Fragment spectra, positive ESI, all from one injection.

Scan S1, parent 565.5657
**dominant (above 50% of base peak)** 565.5692 [precursor], 282.2790 [C18H36NO+], 310.3108 [C20H40NO+]
**intermediate (10-50%)** 299.3071, 311.3175, 283.2814, 327.3369 [C20H43N2O+], 309.3303, 353.3418 [C23H45O2+]
**minor (below 10%)** 281.2917, 117.0900 [C6H13O2+], 312.3161, 133.0843, 81.0311, 173.1320, 562.6017, 563.3769, 123.0588, 487.3228, 130.0664, 244.1667, 300.3044, 121.0979, 548.4630, 563.4568
ID: Likely N-[2-(hexadecanoylamino)ethyl]octadecanamide, CCCCCCCCCCCCCCCCCC(=O)NCCNC(=O)CCCCCCCCCCCCCCC or a close isomer (C36H72N2O2, [M+H]+). A better scan would help confirm this. Estimated probability 0.74. RT 8.9 min.
Structure candidates for C36H72N2O2 [M+H]+, most likely first: 0.74 N-[2-(hexadecanoylamino)ethyl]octadecanamide, CCCCCCCCCCCCCCCCCC(=O)NCCNC(=O)CCCCCCCCCCCCCCC; 0.26 other

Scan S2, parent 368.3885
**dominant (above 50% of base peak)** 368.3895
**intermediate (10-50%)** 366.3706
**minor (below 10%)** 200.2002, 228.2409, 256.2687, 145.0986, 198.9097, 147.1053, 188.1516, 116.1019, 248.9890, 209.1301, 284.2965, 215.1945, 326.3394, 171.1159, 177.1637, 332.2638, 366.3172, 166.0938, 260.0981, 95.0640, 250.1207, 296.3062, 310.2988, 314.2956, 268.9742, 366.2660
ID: Ion formula probably C24H50NO+. RT 8.8 min.

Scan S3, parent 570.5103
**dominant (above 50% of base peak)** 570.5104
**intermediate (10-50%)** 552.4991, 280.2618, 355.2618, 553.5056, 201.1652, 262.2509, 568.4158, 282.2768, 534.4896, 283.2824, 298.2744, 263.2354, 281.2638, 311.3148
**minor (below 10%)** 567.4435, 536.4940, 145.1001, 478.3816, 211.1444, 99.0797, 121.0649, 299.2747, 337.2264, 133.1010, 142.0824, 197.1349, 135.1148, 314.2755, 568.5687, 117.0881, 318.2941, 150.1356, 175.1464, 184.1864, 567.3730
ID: Composition C34H68NO5+; not identified further. A better scan would help confirm this. RT 8.9 min.

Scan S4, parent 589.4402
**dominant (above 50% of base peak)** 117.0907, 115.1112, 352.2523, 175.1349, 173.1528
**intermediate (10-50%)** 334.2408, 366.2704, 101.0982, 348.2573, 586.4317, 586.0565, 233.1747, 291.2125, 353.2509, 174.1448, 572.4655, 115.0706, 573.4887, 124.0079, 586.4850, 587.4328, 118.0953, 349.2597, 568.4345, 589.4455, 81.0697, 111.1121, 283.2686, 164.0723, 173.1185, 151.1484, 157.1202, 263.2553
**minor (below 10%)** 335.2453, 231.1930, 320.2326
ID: Low-mass fragments fit 151.1484 C11H19+, 117.0907 C6H13O2+, 115.1112 C7H15O+, 81.0697 C6H9+. No confident formula. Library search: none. RT 8.8 min.

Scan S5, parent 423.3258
**dominant (above 50% of base peak)** 165.0899 [C10H13O2+]
**intermediate (10-50%)** 81.0690 [C6H9+], 205.1251, 137.1333, 421.3468, 231.1387, 98.9828, 135.1166 [C10H15+], 191.1054 [C12H15O2+]
**minor (below 10%)** 203.1786 [C15H23+], 163.1496, 177.0876, 285.1856, 109.0980, 175.1496, 107.0840, 149.1358, 166.0932, 121.1005 [C9H13+], 220.1409, 164.0820, 271.1651, 179.1064 [C11H15O2+], 93.0711, 138.1374, 175.1184, 189.1303, 105.0679, 97.0998, 201.1302, 133.1033, 185.1288, 85.1045, 203.1071, 227.1954, 259.2343
ID: Composition C29H43O2+; not identified further. A better scan would help confirm this. Estimated probability 0.97. RT 8.7 min.
Structure candidates, most likely first: 0.40 Vatiquinone, CC(C)=CCCC(C)=CCCC(C)=CCCC(C)(O)CCC1=C(C)C(=O)C(C)=C(C)C1=O as [M+H-H2O]+; 0.07 CC(C)=CCCC(C)=CC=CC(C)=CCCC1(C)CCc2c(C)c(O)c(C)c(C)c2O1 as [M+H]+; 0.53 other

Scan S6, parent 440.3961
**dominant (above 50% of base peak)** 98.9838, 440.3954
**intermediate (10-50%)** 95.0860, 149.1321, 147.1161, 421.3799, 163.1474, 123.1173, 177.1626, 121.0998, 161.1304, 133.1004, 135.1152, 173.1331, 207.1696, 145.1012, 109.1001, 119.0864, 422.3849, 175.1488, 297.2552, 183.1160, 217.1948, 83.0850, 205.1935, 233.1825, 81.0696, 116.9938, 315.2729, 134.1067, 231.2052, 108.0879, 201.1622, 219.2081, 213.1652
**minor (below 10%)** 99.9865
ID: Ion formula probably C31H51O+. The selected precursor is its M+1 isotope peak. RT 8.9 min.

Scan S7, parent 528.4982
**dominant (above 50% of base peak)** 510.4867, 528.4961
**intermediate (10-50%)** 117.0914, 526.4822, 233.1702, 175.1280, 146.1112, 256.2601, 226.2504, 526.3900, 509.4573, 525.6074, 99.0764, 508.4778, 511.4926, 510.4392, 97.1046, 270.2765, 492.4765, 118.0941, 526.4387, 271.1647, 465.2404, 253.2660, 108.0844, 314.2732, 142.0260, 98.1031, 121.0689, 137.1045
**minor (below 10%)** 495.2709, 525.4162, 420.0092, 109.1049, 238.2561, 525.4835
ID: Likely formula C32H65NO4 ([M+H]+, ion C32H66NO4+). RT 8.8 min.

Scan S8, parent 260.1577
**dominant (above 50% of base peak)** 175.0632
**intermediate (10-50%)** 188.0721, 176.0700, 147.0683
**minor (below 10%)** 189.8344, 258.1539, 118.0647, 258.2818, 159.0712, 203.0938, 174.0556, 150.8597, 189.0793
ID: Probably not a sample metabolite as such: calcium adduct ion, CaC14H24N2+. Estimated probability 0.55. RT 8.8 min.

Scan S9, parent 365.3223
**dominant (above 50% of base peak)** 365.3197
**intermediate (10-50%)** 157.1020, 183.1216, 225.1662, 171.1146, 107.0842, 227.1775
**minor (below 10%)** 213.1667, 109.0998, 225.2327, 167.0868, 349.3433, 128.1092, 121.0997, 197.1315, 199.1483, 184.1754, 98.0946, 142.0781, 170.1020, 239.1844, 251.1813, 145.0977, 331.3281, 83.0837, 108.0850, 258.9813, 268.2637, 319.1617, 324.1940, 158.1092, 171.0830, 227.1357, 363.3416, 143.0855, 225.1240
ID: Low-mass fragments fit 143.0855 C11H11+. No confident formula. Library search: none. RT 8.9 min.

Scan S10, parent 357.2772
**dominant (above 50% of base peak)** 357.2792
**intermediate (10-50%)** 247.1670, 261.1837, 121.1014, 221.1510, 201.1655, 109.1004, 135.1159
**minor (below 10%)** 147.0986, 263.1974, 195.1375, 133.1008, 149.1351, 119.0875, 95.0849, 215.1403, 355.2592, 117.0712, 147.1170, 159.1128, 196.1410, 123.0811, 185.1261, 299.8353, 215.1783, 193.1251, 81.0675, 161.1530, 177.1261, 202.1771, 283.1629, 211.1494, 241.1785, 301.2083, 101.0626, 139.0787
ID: Ion formula probably C24H37O2+. A better scan would help confirm this. RT 8.9 min.

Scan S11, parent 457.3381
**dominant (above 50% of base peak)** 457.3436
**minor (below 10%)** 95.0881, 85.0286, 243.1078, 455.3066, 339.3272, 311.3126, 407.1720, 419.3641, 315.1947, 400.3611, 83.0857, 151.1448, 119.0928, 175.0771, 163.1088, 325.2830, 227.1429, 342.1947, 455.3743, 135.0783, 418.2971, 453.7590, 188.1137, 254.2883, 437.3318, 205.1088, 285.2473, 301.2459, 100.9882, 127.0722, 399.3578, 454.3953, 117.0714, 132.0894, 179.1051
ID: Mass differences fit HF to 437.3318. Low-mass fragments fit 85.0286 C4H5O2+, 83.0857 C6H11+. No confident formula. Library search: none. RT 8.8 min.

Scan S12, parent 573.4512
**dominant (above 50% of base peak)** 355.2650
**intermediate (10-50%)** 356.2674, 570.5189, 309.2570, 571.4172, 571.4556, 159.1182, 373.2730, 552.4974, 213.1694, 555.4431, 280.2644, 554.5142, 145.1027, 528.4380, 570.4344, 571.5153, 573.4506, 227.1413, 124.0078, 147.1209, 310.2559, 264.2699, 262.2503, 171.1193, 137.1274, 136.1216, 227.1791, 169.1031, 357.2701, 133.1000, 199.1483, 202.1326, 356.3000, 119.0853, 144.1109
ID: Composition C36H61O5+; not identified further. Some main peaks are unassigned, so the spectrum may be mixed. RT 8.8 min.

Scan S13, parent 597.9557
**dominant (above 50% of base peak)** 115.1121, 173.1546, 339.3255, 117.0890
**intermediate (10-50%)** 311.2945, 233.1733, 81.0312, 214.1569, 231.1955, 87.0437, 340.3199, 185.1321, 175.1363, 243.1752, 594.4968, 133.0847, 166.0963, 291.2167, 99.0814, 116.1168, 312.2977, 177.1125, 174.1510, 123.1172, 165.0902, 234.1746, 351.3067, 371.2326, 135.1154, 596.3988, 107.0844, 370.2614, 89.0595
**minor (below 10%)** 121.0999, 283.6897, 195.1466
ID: Low-mass fragments fit 123.1172 C9H15+, 115.1121 C7H15O+, 89.0595 C4H9O2+, 87.0437 C4H7O2+. No confident formula. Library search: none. RT 8.7 min.

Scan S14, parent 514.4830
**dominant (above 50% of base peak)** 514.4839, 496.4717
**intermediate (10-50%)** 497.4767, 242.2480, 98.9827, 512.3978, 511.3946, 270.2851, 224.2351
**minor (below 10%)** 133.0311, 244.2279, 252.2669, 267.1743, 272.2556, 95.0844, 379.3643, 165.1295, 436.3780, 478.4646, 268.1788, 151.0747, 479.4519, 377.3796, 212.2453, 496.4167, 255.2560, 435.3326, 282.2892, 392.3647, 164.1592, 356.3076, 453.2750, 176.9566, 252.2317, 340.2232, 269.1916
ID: Probably Cer 31:0;O3, C31H63NO4, as [M+H]+. RT 8.8 min.

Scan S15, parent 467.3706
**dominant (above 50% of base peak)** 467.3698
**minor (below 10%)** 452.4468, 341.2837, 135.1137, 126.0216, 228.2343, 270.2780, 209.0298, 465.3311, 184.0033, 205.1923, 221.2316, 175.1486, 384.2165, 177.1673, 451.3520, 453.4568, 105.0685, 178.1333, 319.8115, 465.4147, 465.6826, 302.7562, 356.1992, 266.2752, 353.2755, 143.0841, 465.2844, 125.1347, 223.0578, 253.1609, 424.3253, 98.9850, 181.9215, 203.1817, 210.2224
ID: Ion formula probably C26H52NaO5+. This ion alone may not settle the call. RT 8.7 min.

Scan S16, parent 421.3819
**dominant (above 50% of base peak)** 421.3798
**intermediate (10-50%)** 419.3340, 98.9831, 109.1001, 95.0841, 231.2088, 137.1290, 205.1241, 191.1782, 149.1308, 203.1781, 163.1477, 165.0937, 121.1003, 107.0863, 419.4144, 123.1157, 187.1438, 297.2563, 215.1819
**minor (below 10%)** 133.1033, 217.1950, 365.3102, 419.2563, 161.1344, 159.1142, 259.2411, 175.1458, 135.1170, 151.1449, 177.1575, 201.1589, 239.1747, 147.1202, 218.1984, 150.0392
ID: Ion formula probably C31H49+. A better scan would help confirm this. RT 8.9 min.

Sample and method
Organism or sample type: Homo sapiens
Mass spectrometer: maXis
Study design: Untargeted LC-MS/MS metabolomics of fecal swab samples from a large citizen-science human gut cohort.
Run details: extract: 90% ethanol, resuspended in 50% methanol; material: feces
Data set: AmericanGut3K dataset
Tags: Fecal
Accession: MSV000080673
